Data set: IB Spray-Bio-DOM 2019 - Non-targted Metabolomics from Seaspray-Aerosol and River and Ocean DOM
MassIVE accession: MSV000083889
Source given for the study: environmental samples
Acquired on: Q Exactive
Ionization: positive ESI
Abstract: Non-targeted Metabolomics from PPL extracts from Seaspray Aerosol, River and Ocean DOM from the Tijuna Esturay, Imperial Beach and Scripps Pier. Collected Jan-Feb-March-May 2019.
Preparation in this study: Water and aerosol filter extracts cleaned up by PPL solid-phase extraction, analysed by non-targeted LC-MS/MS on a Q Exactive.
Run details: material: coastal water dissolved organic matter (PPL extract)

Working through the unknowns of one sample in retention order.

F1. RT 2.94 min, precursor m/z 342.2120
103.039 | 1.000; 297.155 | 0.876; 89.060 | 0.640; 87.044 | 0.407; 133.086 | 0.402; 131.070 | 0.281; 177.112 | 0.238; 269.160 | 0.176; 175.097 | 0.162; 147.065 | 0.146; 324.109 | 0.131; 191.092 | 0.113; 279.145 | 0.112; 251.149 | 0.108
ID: [M+NH4]+ of C14H28O8; a weak lead is CCOC(=O)COCCOCCOCCOCCOCCO or something close to it. (p = 0.51).
Peak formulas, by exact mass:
- 297.155 C12H25O8+ (loss of C2H7N)
- 279.145 C12H23O7+ (loss of C2H9NO)
- 269.160 C11H25O7+ (loss of C3H7NO)
- 251.149 C11H23O6+ (loss of C3H9NO2)
- 177.112 C8H17O4+
- 175.097 C8H15O4+
- 147.065 C6H11O4+
- 133.086 C6H13O3+
- 131.070 C6H11O3+
- 103.039 C4H7O3+
- 89.060 C4H9O2+
- 87.044 C4H7O2+
Ranked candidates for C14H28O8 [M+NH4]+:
- CCOC(=O)COCCOCCOCCOCCOCCO, p=42%
- other, p=58%

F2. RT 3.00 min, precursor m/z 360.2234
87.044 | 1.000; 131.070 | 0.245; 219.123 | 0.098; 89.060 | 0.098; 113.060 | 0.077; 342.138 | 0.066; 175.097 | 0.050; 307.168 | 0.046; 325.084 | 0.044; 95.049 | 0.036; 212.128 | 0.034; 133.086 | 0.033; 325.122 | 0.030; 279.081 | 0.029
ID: Tentative composition C14H34NO9+. This ion alone may not settle the call. (p = 0.74).
Peak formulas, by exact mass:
- 175.097 C8H15O4+
- 131.070 C6H11O3+
- 113.060 C6H9O2+
- 89.060 C4H9O2+
- 87.044 C4H7O2+

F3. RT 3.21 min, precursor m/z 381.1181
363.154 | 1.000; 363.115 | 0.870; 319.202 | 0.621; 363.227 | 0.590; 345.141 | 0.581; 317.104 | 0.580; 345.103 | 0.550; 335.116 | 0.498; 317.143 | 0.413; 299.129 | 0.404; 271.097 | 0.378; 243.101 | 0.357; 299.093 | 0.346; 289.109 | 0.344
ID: Precursor loses HCl to 345.141.

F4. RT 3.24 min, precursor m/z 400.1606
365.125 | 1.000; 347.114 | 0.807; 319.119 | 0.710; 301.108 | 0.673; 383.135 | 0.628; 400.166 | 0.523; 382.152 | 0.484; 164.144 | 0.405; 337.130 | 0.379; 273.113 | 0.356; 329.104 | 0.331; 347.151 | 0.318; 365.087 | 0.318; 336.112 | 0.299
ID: The ion is C18H26NO9+.

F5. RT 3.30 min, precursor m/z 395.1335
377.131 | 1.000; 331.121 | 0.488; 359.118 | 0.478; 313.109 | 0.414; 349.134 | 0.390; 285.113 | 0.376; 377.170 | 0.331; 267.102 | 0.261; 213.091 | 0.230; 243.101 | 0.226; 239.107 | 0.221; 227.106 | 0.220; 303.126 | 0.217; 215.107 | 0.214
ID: C19H23O9+; most likely C19H22O9 as [M+H]+. No structure assigned. (p = 0.94).
Peak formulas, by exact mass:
- 285.113 C17H17O4+
- 267.102 C17H15O3+
- 243.101 C15H15O3+
- 239.107 C16H15O2+
- 227.106 C15H15O2+
- 215.107 C14H15O2+
- 213.091 C14H13O2+

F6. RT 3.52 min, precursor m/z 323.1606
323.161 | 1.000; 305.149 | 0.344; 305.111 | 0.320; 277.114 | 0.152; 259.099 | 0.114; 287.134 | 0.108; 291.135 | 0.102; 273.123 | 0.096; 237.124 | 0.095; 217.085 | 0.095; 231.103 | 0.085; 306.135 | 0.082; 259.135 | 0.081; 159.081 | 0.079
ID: The ion is C16H23N2O5+. This scan alone may not settle the call. (p = 0.95).
Peak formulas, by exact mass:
- 323.161 C16H23N2O5+ (precursor)
- 306.135 C16H20NO5+ (loss of NH3)
- 305.149 C16H21N2O4+ (loss of H2O)
- 291.135 C15H19N2O4+ (loss of CH4O)
- 273.123 C15H17N2O3+ (loss of CH6O2)
- 237.124 C12H17N2O3+ (loss of C4H6O2)
- 159.081 C11H11O+

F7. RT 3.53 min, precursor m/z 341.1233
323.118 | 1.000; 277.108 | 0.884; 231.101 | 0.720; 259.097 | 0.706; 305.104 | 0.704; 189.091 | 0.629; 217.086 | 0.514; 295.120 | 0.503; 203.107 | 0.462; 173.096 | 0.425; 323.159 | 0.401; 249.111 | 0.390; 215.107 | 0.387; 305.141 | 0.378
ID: C16H21O8+; most likely C16H20O8 as [M+H]+. No structure assigned. (p = 0.95).
Peak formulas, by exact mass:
- 259.097 C15H15O4+ (loss of CH6O4)
- 231.101 C14H15O3+
- 217.086 C13H13O3+
- 215.107 C14H15O2+
- 203.107 C13H15O2+
- 189.091 C12H13O2+
- 173.096 C12H13O+

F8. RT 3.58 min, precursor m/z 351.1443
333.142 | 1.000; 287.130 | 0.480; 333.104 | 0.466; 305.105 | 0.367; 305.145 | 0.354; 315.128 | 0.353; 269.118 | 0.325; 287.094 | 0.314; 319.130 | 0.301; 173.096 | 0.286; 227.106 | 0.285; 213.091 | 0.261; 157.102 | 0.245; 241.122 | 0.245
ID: Fragments with one fitting formula: 157.102 C12H13+.

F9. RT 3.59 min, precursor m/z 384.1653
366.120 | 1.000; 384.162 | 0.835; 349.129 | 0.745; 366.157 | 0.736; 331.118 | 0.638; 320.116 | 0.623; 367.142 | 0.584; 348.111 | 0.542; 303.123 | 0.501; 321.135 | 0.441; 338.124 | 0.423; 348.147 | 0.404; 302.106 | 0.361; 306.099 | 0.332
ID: Precursor loses H2O + NH3 to 349.129, C2H6O to 338.124.

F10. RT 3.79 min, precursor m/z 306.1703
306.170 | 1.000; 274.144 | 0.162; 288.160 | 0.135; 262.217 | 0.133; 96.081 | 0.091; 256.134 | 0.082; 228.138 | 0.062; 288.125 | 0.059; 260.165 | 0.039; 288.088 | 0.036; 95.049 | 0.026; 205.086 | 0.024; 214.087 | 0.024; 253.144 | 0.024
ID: C17H24NO4+; most likely C17H23NO4 as [M+H]+. No structure assigned. (p = 0.87).
Peak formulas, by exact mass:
- 306.170 C17H24NO4+ (precursor)
- 288.160 C17H22NO3+ (loss of H2O)
- 274.144 C16H20NO3+ (loss of CH4O)
- 260.165 C16H22NO2+ (loss of CH2O2)
- 256.134 C16H18NO2+ (loss of CH6O2)
- 253.144 C14H21O4+ (loss of C3H3N)
- 228.138 C15H18NO+ (loss of C2H6O3)
- 205.086 C12H13O3+
- 96.081 C6H10N+
- 95.049 C6H7O+
Ranked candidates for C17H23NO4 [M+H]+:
- COC1CC=C2CCN3CCCC4(O)COC(=O)C=C4C23C1, p=20%
- COC1CC=C2CCN3CCCC4(CO)OC(=O)C=C4C23C1, p=6%
- CCC1=CC2CC3(OC(=O)C=C13)C1CCC(C(OC)OC)N21, p=4%
- COC(=O)CCC1CC2=CC(=O)OC23CC1N1CCCCC13 (in silico), p=3%
- other, p=67%

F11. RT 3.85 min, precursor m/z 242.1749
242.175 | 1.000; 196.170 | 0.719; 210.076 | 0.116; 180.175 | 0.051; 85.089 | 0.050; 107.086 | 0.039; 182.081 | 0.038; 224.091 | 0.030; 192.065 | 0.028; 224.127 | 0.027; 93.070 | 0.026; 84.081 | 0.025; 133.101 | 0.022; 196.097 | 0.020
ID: C13H24NO3+; most likely C13H23NO3 as [M+H]+. No structure assigned. (p = 0.86).
Peak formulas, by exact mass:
- 242.175 C13H24NO3+ (precursor)
- 196.170 C12H22NO+ (loss of CH2O2)
- 180.175 C12H22N+ (loss of CH2O3)
- 107.086 C8H11+

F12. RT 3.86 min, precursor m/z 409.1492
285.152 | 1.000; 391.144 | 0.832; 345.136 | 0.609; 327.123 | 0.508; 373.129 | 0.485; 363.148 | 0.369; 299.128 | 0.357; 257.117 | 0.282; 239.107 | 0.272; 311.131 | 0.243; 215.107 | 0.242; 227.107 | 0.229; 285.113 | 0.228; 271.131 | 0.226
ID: The ion is C20H25O9+. (p = 1.00).
Peak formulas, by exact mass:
- 373.129 C20H21O7+ (loss of 2 H2O)
- 327.123 C19H19O5+ (loss of CH6O4)
- 299.128 C18H19O4+
- 285.113 C17H17O4+
- 257.117 C16H17O3+
- 239.107 C16H15O2+
- 227.107 C15H15O2+
- 215.107 C14H15O2+

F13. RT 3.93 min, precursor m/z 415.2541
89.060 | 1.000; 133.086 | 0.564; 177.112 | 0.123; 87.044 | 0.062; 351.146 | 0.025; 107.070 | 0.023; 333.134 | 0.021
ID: [M+H]+ of C18H38O10; best candidate, uncertain: Nonaethylene glycol, OCCOCCOCCOCCOCCOCCOCCOCCOCCO. (p = 0.65).
Peak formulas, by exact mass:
- 177.112 C8H17O4+
- 133.086 C6H13O3+
- 89.060 C4H9O2+
- 87.044 C4H7O2+
Ranked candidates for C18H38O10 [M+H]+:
- Nonaethylene glycol, OCCOCCOCCOCCOCCOCCOCCOCCOCCO, p=65%
- other, p=35%

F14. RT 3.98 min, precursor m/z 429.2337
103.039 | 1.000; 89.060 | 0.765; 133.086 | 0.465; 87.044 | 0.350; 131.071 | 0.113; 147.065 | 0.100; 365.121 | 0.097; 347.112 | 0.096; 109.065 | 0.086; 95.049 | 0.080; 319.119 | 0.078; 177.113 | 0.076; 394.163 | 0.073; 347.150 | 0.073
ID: Tentative composition C18H37O11+. (p = 0.58).
Peak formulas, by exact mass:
- 177.113 C8H17O4+
- 147.065 C6H11O4+
- 133.086 C6H13O3+
- 131.071 C6H11O3+
- 109.065 C7H9O+
- 103.039 C4H7O3+
- 95.049 C6H7O+
- 89.060 C4H9O2+
- 87.044 C4H7O2+

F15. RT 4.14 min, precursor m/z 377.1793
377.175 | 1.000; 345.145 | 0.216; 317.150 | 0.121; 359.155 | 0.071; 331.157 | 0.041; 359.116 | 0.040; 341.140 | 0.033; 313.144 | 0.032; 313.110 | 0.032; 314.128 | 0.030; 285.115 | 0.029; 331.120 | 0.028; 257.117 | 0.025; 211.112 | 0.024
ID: Not annotated.

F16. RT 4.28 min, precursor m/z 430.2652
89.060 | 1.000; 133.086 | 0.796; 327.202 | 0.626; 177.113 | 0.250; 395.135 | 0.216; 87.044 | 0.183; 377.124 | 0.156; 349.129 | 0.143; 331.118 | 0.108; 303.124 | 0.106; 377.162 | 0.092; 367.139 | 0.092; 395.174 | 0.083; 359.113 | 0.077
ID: Tentative composition C18H40NO10+. (p = 0.57).
Peak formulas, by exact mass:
- 327.202 C14H31O8+
- 177.113 C8H17O4+
- 133.086 C6H13O3+
- 89.060 C4H9O2+
- 87.044 C4H7O2+

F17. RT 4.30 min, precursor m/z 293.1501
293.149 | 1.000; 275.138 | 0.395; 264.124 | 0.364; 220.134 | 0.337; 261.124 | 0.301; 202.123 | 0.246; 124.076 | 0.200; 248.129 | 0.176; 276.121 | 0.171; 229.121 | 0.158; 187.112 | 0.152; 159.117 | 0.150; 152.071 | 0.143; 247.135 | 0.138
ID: C15H21N2O4+; most likely C15H20N2O4 as [M+H]+. No structure assigned. (p = 0.87).
Peak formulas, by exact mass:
- 293.149 C15H21N2O4+ (precursor)
- 264.124 C14H18NO4+ (loss of CH3N)
- 261.124 C14H17N2O3+ (loss of CH4O)
- 248.129 C14H18NO3+ (loss of CH3NO)
- 220.134 C13H18NO2+ (loss of C2H3NO2)
- 202.123 C13H16NO+ (loss of C2H5NO3)
- 187.112 C13H15O+
- 159.117 C12H15+
- 152.071 C8H10NO2+
- 124.076 C7H10NO+

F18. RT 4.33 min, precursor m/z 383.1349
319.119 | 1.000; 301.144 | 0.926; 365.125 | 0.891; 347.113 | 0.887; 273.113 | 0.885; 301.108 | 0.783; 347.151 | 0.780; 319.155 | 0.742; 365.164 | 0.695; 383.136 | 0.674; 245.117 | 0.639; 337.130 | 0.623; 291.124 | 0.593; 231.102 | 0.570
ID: C18H23O9+; most likely C18H22O9 as [M+H]+. No structure assigned. (p = 0.93).
Peak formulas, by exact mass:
- 383.136 C18H23O9+ (precursor)
- 347.113 C18H19O7+ (loss of 2 H2O)
- 301.108 C17H17O5+ (loss of CH6O4)
- 291.124 C16H19O5+ (loss of C2H4O4)
- 273.113 C16H17O4+
- 245.117 C15H17O3+
- 231.102 C14H15O3+

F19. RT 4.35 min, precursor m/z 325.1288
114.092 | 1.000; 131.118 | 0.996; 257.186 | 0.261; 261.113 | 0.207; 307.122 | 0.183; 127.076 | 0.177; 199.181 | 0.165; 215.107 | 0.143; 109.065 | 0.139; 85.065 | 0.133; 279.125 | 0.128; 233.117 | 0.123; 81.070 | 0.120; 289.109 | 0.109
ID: C16H21O7+; most likely C16H20O7 as [M+H]+. No structure assigned.

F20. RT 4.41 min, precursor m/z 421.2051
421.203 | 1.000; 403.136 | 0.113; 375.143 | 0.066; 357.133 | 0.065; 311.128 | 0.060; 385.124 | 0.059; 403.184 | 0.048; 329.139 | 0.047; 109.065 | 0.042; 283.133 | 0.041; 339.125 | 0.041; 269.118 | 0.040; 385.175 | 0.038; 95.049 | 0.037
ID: The ion is C17H34NaO10+. This ion alone may not settle the call.

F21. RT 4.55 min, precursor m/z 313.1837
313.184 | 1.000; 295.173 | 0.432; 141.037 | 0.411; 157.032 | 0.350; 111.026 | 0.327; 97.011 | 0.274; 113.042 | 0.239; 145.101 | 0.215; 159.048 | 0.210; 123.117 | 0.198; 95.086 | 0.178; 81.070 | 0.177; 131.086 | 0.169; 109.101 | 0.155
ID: Tentative composition C17H29O3S+. (p = 0.85).
Peak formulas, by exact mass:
- 313.184 C17H29O3S+ (precursor)
- 295.173 C17H27O2S+ (loss of H2O)
- 159.048 C7H11O2S+
- 157.032 C7H9O2S+
- 145.101 C11H13+
- 141.037 C7H9OS+
- 131.086 C10H11+
- 123.117 C9H15+
- 113.042 C6H9S+
- 111.026 C6H7S+
- 109.101 C8H13+
- 97.011 C5H5S+
- 95.086 C7H11+
- 81.070 C6H9+

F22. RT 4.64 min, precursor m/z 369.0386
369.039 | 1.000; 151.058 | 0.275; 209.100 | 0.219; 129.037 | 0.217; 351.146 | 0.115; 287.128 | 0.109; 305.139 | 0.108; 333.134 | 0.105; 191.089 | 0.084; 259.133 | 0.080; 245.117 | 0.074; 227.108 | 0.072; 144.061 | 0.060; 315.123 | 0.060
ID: Tentative formulas, best first: C16H18O4PS2+, score 0.10.

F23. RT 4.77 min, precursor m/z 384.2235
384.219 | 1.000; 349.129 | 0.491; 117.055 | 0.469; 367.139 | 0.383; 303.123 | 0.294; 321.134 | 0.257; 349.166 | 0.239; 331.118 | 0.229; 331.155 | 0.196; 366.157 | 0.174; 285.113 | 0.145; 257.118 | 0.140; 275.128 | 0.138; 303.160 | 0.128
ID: Fragments with one fitting formula: 117.055 C5H9O3+.

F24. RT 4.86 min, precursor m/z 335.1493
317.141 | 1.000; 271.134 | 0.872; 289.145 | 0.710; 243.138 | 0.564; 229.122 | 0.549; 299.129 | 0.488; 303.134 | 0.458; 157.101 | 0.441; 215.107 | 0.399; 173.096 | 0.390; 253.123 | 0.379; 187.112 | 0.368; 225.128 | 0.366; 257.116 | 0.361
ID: Precursor loses 2 H2O to 299.129, CH2O2 to 289.145, CH2O2 + H2O to 271.134, C6H10O5 to 173.096. Fragments with one fitting formula: 157.101 C12H13+.

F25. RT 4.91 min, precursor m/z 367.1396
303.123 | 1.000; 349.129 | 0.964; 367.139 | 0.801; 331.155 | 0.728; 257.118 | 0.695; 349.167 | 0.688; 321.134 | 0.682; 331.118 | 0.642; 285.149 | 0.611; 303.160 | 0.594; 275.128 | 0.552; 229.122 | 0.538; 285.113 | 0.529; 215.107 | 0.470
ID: C18H23O8+; most likely C18H22O8 as [M+H]+. No structure assigned. (p = 0.89).
Peak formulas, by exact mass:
- 367.139 C18H23O8+ (precursor)
- 349.129 C18H21O7+ (loss of H2O)
- 331.118 C18H19O6+ (loss of 2 H2O)
- 321.134 C17H21O6+ (loss of CH2O2)
- 303.123 C17H19O5+ (loss of CH2O2 + H2O)
- 285.113 C17H17O4+ (loss of CH6O4)
- 275.128 C16H19O4+ (loss of C2H4O4)
- 257.118 C16H17O3+
- 229.122 C15H17O2+
- 215.107 C14H15O2+

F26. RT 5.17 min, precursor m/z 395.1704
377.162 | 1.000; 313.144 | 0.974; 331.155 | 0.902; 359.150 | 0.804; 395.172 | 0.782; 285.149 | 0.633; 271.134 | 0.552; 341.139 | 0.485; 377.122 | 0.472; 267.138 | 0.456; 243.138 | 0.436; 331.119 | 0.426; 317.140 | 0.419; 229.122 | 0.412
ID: C20H27O8+; most likely C20H26O8 as [M+H]+. No structure assigned. (p = 0.95).
Peak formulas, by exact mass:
- 395.172 C20H27O8+ (precursor)
- 359.150 C20H23O6+ (loss of 2 H2O)
- 341.139 C20H21O5+ (loss of 3 H2O)
- 331.155 C19H23O5+ (loss of CH2O2 + H2O)
- 313.144 C19H21O4+ (loss of CH6O4)
- 285.149 C18H21O3+
- 271.134 C17H19O3+
- 267.138 C18H19O2+
- 243.138 C16H19O2+
- 229.122 C15H17O2+

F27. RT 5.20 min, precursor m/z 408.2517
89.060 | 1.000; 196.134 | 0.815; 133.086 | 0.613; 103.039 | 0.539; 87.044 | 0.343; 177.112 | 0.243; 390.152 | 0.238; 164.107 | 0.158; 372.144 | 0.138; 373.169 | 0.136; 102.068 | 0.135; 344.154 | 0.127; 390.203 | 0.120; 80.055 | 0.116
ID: Fragments with one fitting formula: 164.107 C10H14NO+, 133.086 C6H13O3+, 103.039 C4H7O3+, 89.060 C4H9O2+, 87.044 C4H7O2+. Tentative formulas, best first: C19H39NO6P+, score 0.10.

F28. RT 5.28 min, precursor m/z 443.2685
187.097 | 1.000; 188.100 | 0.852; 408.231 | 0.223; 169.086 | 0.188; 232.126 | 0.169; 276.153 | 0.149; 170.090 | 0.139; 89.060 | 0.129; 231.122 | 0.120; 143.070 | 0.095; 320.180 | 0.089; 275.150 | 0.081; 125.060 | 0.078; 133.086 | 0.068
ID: The ion is C19H40NO10+. The selected precursor is its M+1 isotope peak.

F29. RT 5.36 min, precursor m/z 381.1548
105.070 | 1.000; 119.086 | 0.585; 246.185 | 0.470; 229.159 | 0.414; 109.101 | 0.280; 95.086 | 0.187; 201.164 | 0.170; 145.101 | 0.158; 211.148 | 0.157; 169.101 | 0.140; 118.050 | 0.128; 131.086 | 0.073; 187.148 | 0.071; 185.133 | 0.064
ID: C19H25O8+; most likely C19H24O8 as [M+H]+. No structure assigned. (p = 0.90).
Peak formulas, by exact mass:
- 229.159 C16H21O+
- 211.148 C16H19+
- 201.164 C15H21+
- 187.148 C14H19+
- 185.133 C14H17+
- 169.101 C13H13+
- 145.101 C11H13+
- 131.086 C10H11+
- 119.086 C9H11+
- 109.101 C8H13+
- 105.070 C8H9+
- 95.086 C7H11+
